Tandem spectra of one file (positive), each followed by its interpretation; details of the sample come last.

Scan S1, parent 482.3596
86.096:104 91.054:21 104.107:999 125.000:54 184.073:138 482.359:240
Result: Probably LPC O-16:0, C24H52NO6P, as [M+H]+. Confidence 0.84. Elutes at 5.2 min.
Fragment ions: m/z 86.096 C5H12N+ | m/z 104.107 C5H14NO+ | m/z 125.000 C2H6O4P+ | m/z 184.073 C5H15NO4P+ | m/z 482.359 C24H53NO6P+ (precursor)

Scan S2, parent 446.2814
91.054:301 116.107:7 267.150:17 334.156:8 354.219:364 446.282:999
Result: Tentatively Strepthonium A, CC(C)(C)CC(C)(C)c1ccc(OCCOCC[N+](C)(C)Cc2ccccc2)c(Cl)c1 (C27H41ClNO2, [M]+). Class: Benzene and substituted derivatives. Confidence 0.65. Elutes at 5.2 min.
Fragment ions: m/z 91.054 C7H7+ | m/z 267.150 C16H24ClO+ | m/z 354.219 C20H33ClNO2+ (loss of C7H8) | m/z 446.282 C27H41ClNO2+ (precursor)
Ranked candidates for C27H41ClNO2 [M]+: Strepthonium A, CC(C)(C)CC(C)(C)c1ccc(OCCOCC[N+](C)(C)Cc2ccccc2)c(Cl)c1, p=65% | not listed, p=35%

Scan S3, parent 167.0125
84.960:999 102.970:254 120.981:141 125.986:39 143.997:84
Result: Likely inorganic or metal-containing ion. Confidence 0.80. Elutes at 5.2 min.

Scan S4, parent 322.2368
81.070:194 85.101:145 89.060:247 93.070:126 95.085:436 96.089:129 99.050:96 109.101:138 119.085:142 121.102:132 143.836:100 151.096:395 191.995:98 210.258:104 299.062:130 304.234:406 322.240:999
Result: Ion formula probably C19H32NO3+. Confidence 0.51. Elutes at 5.2 min.
Fragment ions: m/z 81.070 C6H9+ | m/z 85.101 C6H13+ | m/z 93.070 C7H9+ | m/z 95.085 C7H11+ | m/z 109.101 C8H13+ | m/z 119.085 C9H11+ | m/z 121.102 C9H13+ | m/z 322.240 C19H32NO3+ (precursor)

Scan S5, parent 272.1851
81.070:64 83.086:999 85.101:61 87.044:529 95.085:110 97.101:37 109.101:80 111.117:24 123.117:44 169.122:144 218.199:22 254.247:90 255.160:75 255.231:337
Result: Tentatively 6-(2-methylprop-2-enoyloxy)hexyl 2-methylprop-2-enoate, C=C(C)C(=O)OCCCCCCOC(=O)C(=C)C (C14H22O4, [M+NH4]+). Confidence 0.63. Elutes at 5.2 min.
Fragment ions: m/z 81.070 C6H9+ | m/z 83.086 C6H11+ | m/z 85.101 C6H13+ | m/z 87.044 C4H7O2+ | m/z 95.085 C7H11+ | m/z 109.101 C8H13+ | m/z 123.117 C9H15+ | m/z 169.122 C10H17O2+ | m/z 255.160 C14H23O4+ (loss of NH3)
Ranked candidates for C14H22O4 [M+NH4]+: 6-(2-methylprop-2-enoyloxy)hexyl 2-methylprop-2-enoate, C=C(C)C(=O)OCCCCCCOC(=O)C(=C)C, p=63% | 6-but-2-enoyloxyhexyl but-2-enoate, CC=CC(=O)OCCCCCCOC(=O)C=CC, p=5% | not listed, p=32%

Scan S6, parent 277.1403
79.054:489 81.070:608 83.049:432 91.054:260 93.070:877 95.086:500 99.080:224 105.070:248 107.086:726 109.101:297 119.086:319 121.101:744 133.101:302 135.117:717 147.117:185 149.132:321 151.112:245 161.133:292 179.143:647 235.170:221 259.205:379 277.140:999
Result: C14H22NaO4+; most likely C14H22O4 as [M+Na]+. No structure assigned. This scan alone may not settle the call. Confidence 0.83. Elutes at 5.2 min.
Fragment ions: m/z 79.054 C6H7+ | m/z 81.070 C6H9+ | m/z 83.049 C5H7O+ | m/z 91.054 C7H7+ | m/z 93.070 C7H9+ | m/z 95.086 C7H11+ | m/z 99.080 C6H11O+ | m/z 105.070 C8H9+ | m/z 107.086 C8H11+ | m/z 109.101 C8H13+ | m/z 119.086 C9H11+ | m/z 121.101 C9H13+ | m/z 133.101 C10H13+ | m/z 135.117 C10H15+ | m/z 147.117 C11H15+ | m/z 149.132 C11H17+ | m/z 151.112 C10H15O+ | m/z 161.133 C12H17+ | m/z 179.143 C12H19O+ (loss of C2H3NaO3) | m/z 277.140 C14H22NaO4+ (precursor)

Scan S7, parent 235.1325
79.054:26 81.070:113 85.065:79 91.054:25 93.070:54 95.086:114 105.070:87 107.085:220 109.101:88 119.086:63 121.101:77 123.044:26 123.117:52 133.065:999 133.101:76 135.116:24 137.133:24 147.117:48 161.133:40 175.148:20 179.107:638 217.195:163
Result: C14H19O3+; most likely C14H18O3 as [M+H]+. No structure assigned. Confidence 0.81. Elutes at 5.2 min.
Fragment ions: m/z 81.070 C6H9+ | m/z 85.065 C5H9O+ | m/z 93.070 C7H9+ | m/z 95.086 C7H11+ | m/z 105.070 C8H9+ | m/z 107.085 C8H11+ | m/z 109.101 C8H13+ | m/z 119.086 C9H11+ | m/z 121.101 C9H13+ | m/z 123.117 C9H15+ | m/z 133.065 C9H9O+ | m/z 133.101 C10H13+ | m/z 147.117 C11H15+ (loss of C3H4O3) | m/z 161.133 C12H17+ (loss of C2H2O3) | m/z 179.107 C11H15O2+ (loss of C3H4O)

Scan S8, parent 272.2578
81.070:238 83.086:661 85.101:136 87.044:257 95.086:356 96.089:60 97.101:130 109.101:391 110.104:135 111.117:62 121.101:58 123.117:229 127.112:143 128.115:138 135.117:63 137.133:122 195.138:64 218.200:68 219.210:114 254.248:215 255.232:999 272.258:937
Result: Tentatively Myristoyl Ethanolamide, CCCCCCCCCCCCCC(=O)NCCO or a related isomer (C16H33NO2, [M+H]+). Class: Organonitrogen compounds. Confidence 0.60. Elutes at 5.2 min.
Fragment ions: m/z 81.070 C6H9+ | m/z 83.086 C6H11+ | m/z 85.101 C6H13+ | m/z 87.044 C4H7O2+ | m/z 95.086 C7H11+ | m/z 97.101 C7H13+ | m/z 109.101 C8H13+ | m/z 111.117 C8H15+ | m/z 121.101 C9H13+ | m/z 123.117 C9H15+ | m/z 127.112 C8H15O+ | m/z 135.117 C10H15+ | m/z 137.133 C10H17+ | m/z 219.210 C16H27+ (loss of 2 H2O + NH3) | m/z 254.248 C16H32NO+ (loss of H2O) | m/z 255.232 C16H31O2+ (loss of NH3) | m/z 272.258 C16H34NO2+ (precursor)
Ranked candidates for C16H33NO2 [M+H]+: Myristoyl Ethanolamide, CCCCCCCCCCCCCC(=O)NCCO, p=60% | N-(3-hydroxypropyl)tridecanamide, CCCCCCCCCCCCC(=O)NCCCO, p=8% | not listed, p=32%

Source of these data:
Organism: Homo sapiens
MS platform: Q Exactive
Extract: methanol-water (1:1)
Method: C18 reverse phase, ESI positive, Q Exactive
Material: tooth powder
Clinical group: no disease reported
Data set: phase2 1000 teeth
Accession: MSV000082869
